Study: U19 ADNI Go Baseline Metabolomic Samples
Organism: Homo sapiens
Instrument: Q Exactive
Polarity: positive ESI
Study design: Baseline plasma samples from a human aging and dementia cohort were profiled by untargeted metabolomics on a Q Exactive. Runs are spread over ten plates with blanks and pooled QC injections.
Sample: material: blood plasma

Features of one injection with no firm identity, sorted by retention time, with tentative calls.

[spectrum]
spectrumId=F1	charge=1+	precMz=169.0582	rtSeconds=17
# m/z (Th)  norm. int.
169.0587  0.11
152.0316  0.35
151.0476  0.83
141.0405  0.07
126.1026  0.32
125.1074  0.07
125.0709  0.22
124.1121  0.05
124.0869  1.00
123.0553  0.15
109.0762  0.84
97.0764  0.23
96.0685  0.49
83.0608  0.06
Mass differences fit NH3 to 152.0316, H2O to 151.0476. Ion formula C5H10N2NaO3+; adduct and structure open.

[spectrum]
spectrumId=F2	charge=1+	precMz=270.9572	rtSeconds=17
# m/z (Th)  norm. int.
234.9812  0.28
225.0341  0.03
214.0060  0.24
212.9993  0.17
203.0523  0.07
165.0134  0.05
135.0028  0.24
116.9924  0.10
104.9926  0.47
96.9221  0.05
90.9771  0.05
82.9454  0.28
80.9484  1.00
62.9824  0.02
Likely inorganic or metal-containing ion. This scan alone may not settle the call.

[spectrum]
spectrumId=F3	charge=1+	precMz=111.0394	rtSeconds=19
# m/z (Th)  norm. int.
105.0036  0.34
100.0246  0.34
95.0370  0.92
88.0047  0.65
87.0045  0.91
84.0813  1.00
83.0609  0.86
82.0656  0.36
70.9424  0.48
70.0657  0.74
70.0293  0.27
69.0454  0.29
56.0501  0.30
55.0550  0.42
No annotation.
